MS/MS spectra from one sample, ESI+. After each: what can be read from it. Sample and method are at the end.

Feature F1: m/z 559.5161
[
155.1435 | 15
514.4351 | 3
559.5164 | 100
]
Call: Ion C34H68N2NaO2+, likely [M+Na]+ of C34H68N2O2; structure open. This ion alone may not settle the call. Confidence 0.72. RT 13.4 min.
Assigned peaks: 155.1435 = C10H19O+; 559.5164 = precursor

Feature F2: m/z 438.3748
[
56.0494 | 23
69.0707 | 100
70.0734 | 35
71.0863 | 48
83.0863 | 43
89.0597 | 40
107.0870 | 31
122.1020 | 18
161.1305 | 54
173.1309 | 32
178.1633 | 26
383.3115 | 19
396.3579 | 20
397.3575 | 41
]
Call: Tentative composition C30H48NO+. A better scan would help confirm this. RT 13.4 min.

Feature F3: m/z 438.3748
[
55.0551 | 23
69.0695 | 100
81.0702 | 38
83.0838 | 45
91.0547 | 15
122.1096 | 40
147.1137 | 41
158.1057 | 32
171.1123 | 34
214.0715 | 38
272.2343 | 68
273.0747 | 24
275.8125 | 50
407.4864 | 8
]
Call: Tentative composition C30H48NO+. A better scan would help confirm this. Much of the strong signal is not assigned to this ion. RT 13.4 min.

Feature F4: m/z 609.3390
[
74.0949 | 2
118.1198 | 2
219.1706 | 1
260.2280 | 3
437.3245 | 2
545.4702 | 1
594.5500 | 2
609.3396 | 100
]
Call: Tentative composition C34H50NaO8+. A better scan would help confirm this. RT 13.4 min.

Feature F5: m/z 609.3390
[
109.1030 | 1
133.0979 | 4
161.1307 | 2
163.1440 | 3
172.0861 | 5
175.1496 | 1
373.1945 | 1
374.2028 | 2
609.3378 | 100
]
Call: Tentative composition C34H50NaO8+. A better scan would help confirm this. Confidence 0.69. RT 13.4 min.
Assigned peaks: 172.0861 = C10H13NaO+•; 609.3378 = precursor

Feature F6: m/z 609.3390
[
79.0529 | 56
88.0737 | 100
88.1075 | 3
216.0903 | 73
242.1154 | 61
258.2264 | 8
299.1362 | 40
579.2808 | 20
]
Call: Tentative composition C34H50NaO8+. A better scan would help confirm this. RT 13.4 min.

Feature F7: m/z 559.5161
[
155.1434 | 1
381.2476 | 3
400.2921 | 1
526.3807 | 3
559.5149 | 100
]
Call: Tentative composition C34H68N2NaO2+. This ion alone may not settle the call. RT 13.4 min.

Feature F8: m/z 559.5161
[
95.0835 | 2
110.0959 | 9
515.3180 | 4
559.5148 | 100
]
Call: [M+Na]+ of C34H68N2O2; a weak lead is N-[2-(hexadecanoylamino)ethyl]hexadecanamide, CCCCCCCCCCCCCCCC(=O)NCCNC(=O)CCCCCCCCCCCCCCC or something close to it. This ion alone may not settle the call. Confidence 0.55. RT 13.4 min.
Assigned peaks: 110.0959 = C7H12N+; 559.5148 = precursor

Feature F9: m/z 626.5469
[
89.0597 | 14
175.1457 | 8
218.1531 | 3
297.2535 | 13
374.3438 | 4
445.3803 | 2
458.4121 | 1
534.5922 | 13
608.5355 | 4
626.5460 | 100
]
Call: Losses from the precursor: H2O to 608.5355. By mass alone: 89.0597 C4H9O2+. Often a marker: 89.0597 (polyethylene glycol unit); isomers are possible. RT 13.4 min.

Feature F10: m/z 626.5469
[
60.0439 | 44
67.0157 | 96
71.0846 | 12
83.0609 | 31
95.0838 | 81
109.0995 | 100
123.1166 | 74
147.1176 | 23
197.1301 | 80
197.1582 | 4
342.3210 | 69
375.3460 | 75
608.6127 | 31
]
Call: By mass alone: 147.1176 C11H15+, 123.1166 C9H15+, 83.0609 C4H7N2+, 71.0846 C5H11+, 60.0439 C2H6NO+. RT 13.5 min.

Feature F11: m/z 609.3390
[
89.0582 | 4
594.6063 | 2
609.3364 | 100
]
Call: The ion is C34H50NaO8+. This ion alone may not settle the call. RT 13.5 min.

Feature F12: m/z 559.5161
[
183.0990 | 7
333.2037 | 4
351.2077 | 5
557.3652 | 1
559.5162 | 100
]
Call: Tentative composition C34H68N2NaO2+. This ion alone may not settle the call. RT 13.5 min.

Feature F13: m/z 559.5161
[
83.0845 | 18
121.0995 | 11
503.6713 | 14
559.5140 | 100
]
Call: Tentative composition C34H68N2NaO2+. This ion alone may not settle the call. Confidence 0.69. RT 13.5 min.
Assigned peaks: 83.0845 = C6H11+; 559.5140 = precursor

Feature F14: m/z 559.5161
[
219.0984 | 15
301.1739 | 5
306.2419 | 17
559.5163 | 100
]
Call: The ion is C34H68N2NaO2+. This ion alone may not settle the call. RT 13.5 min.

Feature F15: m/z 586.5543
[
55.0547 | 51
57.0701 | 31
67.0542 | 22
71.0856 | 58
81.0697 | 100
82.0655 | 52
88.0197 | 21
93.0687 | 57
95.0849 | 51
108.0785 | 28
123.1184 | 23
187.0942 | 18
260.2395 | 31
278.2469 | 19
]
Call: By mass alone: 95.0849 C7H11+, 82.0655 C5H8N+, 81.0697 C6H9+, 71.0856 C5H11+, 67.0542 C5H7+, 57.0701 C4H9+, 55.0547 C4H7+. RT 13.5 min.

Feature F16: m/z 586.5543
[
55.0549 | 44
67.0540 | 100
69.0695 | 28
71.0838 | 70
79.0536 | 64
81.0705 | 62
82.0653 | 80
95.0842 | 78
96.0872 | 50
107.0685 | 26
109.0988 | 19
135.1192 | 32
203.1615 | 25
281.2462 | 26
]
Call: By mass alone: 82.0653 C5H8N+, 81.0705 C6H9+, 79.0536 C6H7+, 69.0695 C5H9+, 67.0540 C5H7+, 55.0549 C4H7+. RT 13.5 min.

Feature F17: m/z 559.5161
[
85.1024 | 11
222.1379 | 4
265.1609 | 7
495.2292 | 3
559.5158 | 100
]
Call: Tentative composition C34H68N2NaO2+. This ion alone may not settle the call. RT 13.5 min.

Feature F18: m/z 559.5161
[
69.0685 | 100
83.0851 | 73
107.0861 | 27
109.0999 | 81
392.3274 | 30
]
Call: Tentative composition C34H68N2NaO2+. This ion alone may not settle the call. RT 13.5 min.

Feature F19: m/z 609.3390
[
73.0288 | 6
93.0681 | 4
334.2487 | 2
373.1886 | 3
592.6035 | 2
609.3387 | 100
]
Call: Tentative composition C34H50NaO8+. A better scan would help confirm this. Confidence 0.70. RT 13.5 min.
Assigned peaks: 73.0288 = C3H5O2+; 609.3387 = precursor

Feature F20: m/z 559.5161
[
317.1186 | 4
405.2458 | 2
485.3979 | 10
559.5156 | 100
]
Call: Tentative composition C34H68N2NaO2+. This ion alone may not settle the call. RT 13.5 min.

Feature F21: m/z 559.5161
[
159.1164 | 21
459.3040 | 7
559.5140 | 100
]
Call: Tentative composition C34H68N2NaO2+. This ion alone may not settle the call. Confidence 0.70. RT 13.5 min.
Assigned peaks: 159.1164 = C12H15+; 559.5140 = precursor

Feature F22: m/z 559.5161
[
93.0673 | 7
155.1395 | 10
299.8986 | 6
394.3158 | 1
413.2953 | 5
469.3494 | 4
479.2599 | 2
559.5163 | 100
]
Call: Tentative composition C34H68N2NaO2+. This ion alone may not settle the call. RT 13.5 min.

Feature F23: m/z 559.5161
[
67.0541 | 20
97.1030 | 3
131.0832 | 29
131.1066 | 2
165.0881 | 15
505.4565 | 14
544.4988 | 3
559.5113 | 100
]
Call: By mass alone: 131.1066 C7H15O2+, 67.0541 C5H7+. RT 13.5 min.

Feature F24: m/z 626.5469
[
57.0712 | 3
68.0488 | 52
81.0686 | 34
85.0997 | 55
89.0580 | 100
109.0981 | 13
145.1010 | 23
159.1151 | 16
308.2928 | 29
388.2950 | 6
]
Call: By mass alone: 145.1010 C11H13+, 68.0488 C4H6N+. RT 13.5 min.

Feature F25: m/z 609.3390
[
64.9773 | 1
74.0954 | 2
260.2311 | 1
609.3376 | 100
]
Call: Tentative composition C34H50NaO8+. A better scan would help confirm this. RT 13.5 min.

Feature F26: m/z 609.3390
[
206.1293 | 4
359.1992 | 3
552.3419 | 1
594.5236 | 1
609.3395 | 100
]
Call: Tentative composition C34H50NaO8+. A better scan would help confirm this. Confidence 0.71. RT 13.5 min.
Assigned peaks: 206.1293 = C13H18O2+•; 359.1992 = C23H28NaO2+; 609.3395 = precursor

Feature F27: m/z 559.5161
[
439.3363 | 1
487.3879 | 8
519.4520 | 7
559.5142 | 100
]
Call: Tentative composition C34H68N2NaO2+. This ion alone may not settle the call. RT 13.5 min.

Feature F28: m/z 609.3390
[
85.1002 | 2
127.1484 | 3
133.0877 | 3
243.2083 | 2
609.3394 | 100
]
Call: Tentative composition C34H50NaO8+. A better scan would help confirm this. Confidence 0.71. RT 13.6 min.
Assigned peaks: 85.1002 = C6H13+; 127.1484 = C9H19+; 609.3394 = precursor

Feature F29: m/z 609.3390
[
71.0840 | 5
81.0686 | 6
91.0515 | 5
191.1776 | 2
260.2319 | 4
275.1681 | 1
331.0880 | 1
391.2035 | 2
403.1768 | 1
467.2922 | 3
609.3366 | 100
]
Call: Tentative composition C34H50NaO8+. A better scan would help confirm this. RT 13.6 min.

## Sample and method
Species: Tunicata
Mass spectrometer: 6545 Q-TOF LC/MS
Preparation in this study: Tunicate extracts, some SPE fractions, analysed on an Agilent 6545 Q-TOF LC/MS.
Material: tunicate
Method: Agilent 6545 Q-TOF LC/MS
Data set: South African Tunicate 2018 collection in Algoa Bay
